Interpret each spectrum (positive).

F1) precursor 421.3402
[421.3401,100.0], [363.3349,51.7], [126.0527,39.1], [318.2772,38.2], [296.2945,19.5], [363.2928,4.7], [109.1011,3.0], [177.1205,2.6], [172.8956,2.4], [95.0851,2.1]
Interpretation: Likely pendecamaine, CCCCCCCCCCCCCCCC(=O)NCCC[N+](C)(C)CC(=O)[O-] or a close isomer (C23H46N2O3, [M+Na]+). Retention time: 615 s.
Peaks:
95.0851 C7H11+
109.1011 C8H13+
126.0527 C4H9NNaO2+
296.2945 C19H38NO+
318.2772 C19H37NNaO+
363.3349 C21H44N2NaO+ (C2H2O2 lost)
421.3401 precursor
Chance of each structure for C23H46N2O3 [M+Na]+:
pendecamaine, CCCCCCCCCCCCCCCC(=O)NCCC[N+](C)(C)CC(=O)[O-] 0.78
other 0.22

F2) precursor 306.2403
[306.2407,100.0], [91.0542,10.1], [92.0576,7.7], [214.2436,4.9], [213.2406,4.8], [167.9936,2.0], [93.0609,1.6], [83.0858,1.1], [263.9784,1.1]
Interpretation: Composition C17H33NNaO2+; not identified further. Another ion of the same compound would help confirm this. Retention time: 618 s.

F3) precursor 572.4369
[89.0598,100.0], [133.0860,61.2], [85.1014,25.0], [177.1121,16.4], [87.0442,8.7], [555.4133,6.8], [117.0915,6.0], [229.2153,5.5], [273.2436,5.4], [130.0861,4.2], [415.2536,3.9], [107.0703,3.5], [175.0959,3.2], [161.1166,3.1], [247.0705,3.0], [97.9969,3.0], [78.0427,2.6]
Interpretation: [M+NH4]+ of C28H58O10; a weak lead is CCCCCCCCCCOCCOCCOCCOCCOCCOCCOCCOCCOCCO or something close to it. Retention time: 619 s.
Peaks:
85.1014 C6H13+
87.0442 C4H7O2+
89.0598 C4H9O2+
117.0915 C6H13O2+
133.0860 C6H13O3+
177.1121 C8H17O4+
Chance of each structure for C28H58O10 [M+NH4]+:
CCCCCCCCCCOCCOCCOCCOCCOCCOCCOCCOCCOCCO 0.51
CC(C)CCCCCCCOCCOCCOCCOCCOCCOCCOCCOCCOCCO 0.04
other 0.45

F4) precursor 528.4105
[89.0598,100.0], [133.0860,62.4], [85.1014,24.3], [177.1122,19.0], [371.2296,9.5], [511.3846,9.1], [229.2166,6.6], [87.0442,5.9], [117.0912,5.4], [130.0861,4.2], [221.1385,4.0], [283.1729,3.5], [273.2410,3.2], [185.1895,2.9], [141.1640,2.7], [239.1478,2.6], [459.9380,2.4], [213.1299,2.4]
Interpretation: [M+NH4]+ of C26H54O9; a weak lead is CCCCCCCCCCOCCOCCOCCOCCOCCOCCOCCOCCO or something close to it. Class: Organooxygen compounds. Retention time: 620 s.
Peaks:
85.1014 C6H13+
87.0442 C4H7O2+
89.0598 C4H9O2+
117.0912 C6H13O2+
133.0860 C6H13O3+
177.1122 C8H17O4+
229.2166 C14H29O2+
511.3846 C26H55O9+ (NH3 lost)
Chance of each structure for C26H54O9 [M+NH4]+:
CCCCCCCCCCOCCOCCOCCOCCOCCOCCOCCOCCO 0.70
other 0.30

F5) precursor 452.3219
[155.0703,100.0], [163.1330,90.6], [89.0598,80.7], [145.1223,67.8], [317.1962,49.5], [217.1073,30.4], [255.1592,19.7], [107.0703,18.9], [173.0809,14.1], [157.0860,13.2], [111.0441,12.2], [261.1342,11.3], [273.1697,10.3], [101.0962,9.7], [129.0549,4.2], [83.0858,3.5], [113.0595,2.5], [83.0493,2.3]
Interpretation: [M+NH4]+ of C22H42O8, probably Bis[2-(2-butoxyethoxy)ethyl] hexandioate, CCCCOCCOCCOC(=O)CCCCC(=O)OCCOCCOCCCC. Retention time: 621 s.
Peaks:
89.0598 C4H9O2+
101.0962 C6H13O+ (piece *CCOCCCC)
107.0703 C4H11O3+
111.0441 C6H7O2+
129.0549 C6H9O3+
145.1223 C8H17O2+ (piece *CCOCCOCCCC)
155.0703 C8H11O3+
157.0860 C8H13O3+
163.1330 C8H19O3+ (piece *OCCOCCOCCCC)
173.0809 C8H13O4+
217.1073 C10H17O5+
Chance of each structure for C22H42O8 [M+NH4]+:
Bis[2-(2-butoxyethoxy)ethyl] hexandioate, CCCCOCCOCCOC(=O)CCCCC(=O)OCCOCCOCCCC 0.70
bis[2-(2-butoxyethoxy)ethyl] 2-propylpropanedioate, CCCCOCCOCCOC(=O)C(CCC)C(=O)OCCOCCOCCCC 0.03
other 0.27

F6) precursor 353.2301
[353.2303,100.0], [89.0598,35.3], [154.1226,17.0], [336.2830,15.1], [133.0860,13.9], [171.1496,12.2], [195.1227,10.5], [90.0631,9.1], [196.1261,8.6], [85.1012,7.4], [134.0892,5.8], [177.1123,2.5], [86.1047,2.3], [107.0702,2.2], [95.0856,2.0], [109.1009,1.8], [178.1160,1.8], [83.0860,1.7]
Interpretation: Best ion formula, uncertain: C18H34NaO5+. Retention time: 622 s.

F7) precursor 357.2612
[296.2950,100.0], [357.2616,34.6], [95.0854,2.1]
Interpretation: Composition C18H38NaO5+; not identified further. Another ion of the same compound would help confirm this. Much of the strong signal is not assigned to this ion. Retention time: 625 s.

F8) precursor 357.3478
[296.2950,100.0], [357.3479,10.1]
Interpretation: Likely formula C21H44N2O2 ([M+H]+, ion C21H45N2O2+). Retention time: 626 s.
Peaks:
296.2950 C19H38NO+ (C2H7NO lost)
357.3479 precursor
Chance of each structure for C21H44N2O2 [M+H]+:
3-(hexadecanoylamino)-N,N-dimethylpropan-1-amine oxide, CCCCCCCCCCCCCCCC(=O)NCCC[N+](C)(C)[O-] 0.43
N-[3-(2-hydroxyethylamino)propyl]hexadecanamide, CCCCCCCCCCCCCCCC(=O)NCCCNCCO 0.03
other 0.54

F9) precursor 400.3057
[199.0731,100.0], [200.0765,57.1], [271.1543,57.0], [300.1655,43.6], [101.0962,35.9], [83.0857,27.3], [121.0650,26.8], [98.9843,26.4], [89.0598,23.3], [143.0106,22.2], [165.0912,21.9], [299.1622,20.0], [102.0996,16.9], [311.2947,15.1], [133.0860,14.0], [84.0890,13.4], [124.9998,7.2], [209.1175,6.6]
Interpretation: Likely formula C22H38O5 ([M+NH4]+, ion C22H42NO5+). Much of the strong signal is not assigned to this ion. Retention time: 628 s.

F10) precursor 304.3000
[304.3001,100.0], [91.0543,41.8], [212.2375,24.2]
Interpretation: Benzododecinium, CCCCCCCCCCCC[N+](C)(C)Cc1ccccc1 or a close isomer (C21H38N, [M]+). Retention time: 630 s.
Peaks:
91.0543 C7H7+
212.2375 C14H30N+ (C7H8 lost)
304.3001 precursor
Chance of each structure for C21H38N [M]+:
Benzododecinium, CCCCCCCCCCCC[N+](C)(C)Cc1ccccc1 0.97
other 0.03

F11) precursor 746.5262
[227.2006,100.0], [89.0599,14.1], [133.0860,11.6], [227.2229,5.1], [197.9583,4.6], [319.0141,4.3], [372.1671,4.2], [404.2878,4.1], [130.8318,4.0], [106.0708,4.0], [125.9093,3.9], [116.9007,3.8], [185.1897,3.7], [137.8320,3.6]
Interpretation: [M+NH4]+ of C36H72O14; a weak lead is CCCCCCCCCCCC(=O)OCCOCCOCCOCCOCCOCCOCCOCCOCCOCCOCCOCCO or something close to it. Retention time: 634 s.
Peaks:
89.0599 C4H9O2+
133.0860 C6H13O3+
227.2006 C14H27O2+
Chance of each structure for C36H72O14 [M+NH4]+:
CCCCCCCCCCCC(=O)OCCOCCOCCOCCOCCOCCOCCOCCOCCOCCOCCOCCO 0.56
other 0.44

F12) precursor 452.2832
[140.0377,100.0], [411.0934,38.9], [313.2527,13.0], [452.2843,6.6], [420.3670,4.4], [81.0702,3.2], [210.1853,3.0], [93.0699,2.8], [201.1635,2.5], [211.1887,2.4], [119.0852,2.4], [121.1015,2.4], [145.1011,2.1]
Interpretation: Likely formula C25H41NO4S ([M+H]+, ion C25H42NO4S+). Retention time: 634 s.
Peaks:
140.0377 C3H10NO3S+
313.2527 C22H33O+
452.2843 precursor
Chance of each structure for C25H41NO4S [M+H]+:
CCC=CCC=CCC=CCC=CCC=CCCCCCC(=O)N(C)CCS(=O)(=O)O (in silico) 0.14
other 0.86

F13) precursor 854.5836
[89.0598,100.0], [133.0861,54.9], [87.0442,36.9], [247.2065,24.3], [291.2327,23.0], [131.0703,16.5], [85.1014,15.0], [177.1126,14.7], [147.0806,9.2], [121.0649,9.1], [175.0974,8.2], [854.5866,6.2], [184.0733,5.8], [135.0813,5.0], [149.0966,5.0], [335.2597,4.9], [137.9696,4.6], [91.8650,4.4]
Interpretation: [M+NH4]+ of C43H80O15; a weak lead is CCCCCCCCCc1ccc(OCCOCCOCCOCCOCCOCCOCCOCCOCCOCCOCCOCCOCCOCCO)cc1 or something close to it. Retention time: 636 s.
Peaks:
85.1014 C6H13+
87.0442 C4H7O2+
89.0598 C4H9O2+
121.0649 C8H9O+
131.0703 C6H11O3+
133.0861 C6H13O3+
135.0813 C9H11O+
147.0806 C10H11O+
149.0966 C10H13O+
175.0974 C8H15O4+
177.1126 C8H17O4+
247.2065 C17H27O+
291.2327 C19H31O2+
854.5866 precursor
Chance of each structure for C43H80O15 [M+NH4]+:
CCCCCCCCCc1ccc(OCCOCCOCCOCCOCCOCCOCCOCCOCCOCCOCCOCCOCCOCCO)cc1 0.33
CCC(C)CCC(CC)c1ccc(OCCOCCOCCOCCOCCOCCOCCOCCOCCOCCOCCOCCOCCOCCO)cc1 0.06
CCCCCCC(C)(C)c1ccc(OCCOCCOCCOCCOCCOCCOCCOCCOCCOCCOCCOCCOCCOCCO)cc1 0.04
other 0.57

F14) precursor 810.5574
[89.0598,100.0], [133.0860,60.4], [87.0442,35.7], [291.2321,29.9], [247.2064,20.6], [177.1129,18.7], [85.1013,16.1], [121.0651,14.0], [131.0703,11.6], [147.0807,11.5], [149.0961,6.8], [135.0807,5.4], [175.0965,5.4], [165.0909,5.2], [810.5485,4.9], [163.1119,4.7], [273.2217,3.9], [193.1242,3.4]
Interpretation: [M+NH4]+ of C41H76O14; a weak lead is CCCCCCCCCc1ccc(OCCOCCOCCOCCOCCOCCOCCOCCOCCOCCOCCOCCOCCO)cc1 or something close to it. Retention time: 637 s.
Peaks:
85.1013 C6H13+
87.0442 C4H7O2+
89.0598 C4H9O2+
121.0651 C8H9O+
131.0703 C6H11O3+
133.0860 C6H13O3+
135.0807 C9H11O+
147.0807 C10H11O+
149.0961 C10H13O+
163.1119 C11H15O+
165.0909 C10H13O2+
175.0965 C8H15O4+
177.1129 C8H17O4+
247.2064 C17H27O+
291.2321 C19H31O2+
810.5485 precursor
Chance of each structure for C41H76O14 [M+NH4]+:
CCCCCCCCCc1ccc(OCCOCCOCCOCCOCCOCCOCCOCCOCCOCCOCCOCCOCCO)cc1 0.23
CCCCCCC(C)(C)c1ccc(OCCOCCOCCOCCOCCOCCOCCOCCOCCOCCOCCOCCOCCO)cc1 0.05
CCC(C)CCC(CC)c1ccc(OCCOCCOCCOCCOCCOCCOCCOCCOCCOCCOCCOCCOCCO)cc1 0.05
CCCCCC(C)(CC)c1ccc(OCCOCCOCCOCCOCCOCCOCCOCCOCCOCCOCCOCCOCCO)cc1 0.03
other 0.64

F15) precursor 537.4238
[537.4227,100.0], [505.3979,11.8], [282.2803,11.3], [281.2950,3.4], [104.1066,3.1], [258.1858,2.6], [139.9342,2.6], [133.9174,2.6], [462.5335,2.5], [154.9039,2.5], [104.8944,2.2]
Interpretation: Neutral losses: CH4O to 505.3979. Small ions: 104.1066 C5H14NO+. Often a marker: 104.1066 (choline); isomers are possible. No formula scored well. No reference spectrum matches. Retention time: 637 s.

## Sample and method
Source given for the study: environmental samples
Instrument: Q Exactive
Study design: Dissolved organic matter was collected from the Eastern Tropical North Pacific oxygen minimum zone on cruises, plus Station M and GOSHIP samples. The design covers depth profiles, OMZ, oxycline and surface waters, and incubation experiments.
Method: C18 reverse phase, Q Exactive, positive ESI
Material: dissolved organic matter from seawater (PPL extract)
Extract: solid phase extraction (PPL), methanol
Title: Lab ETNP 2017 and 2018
MassIVE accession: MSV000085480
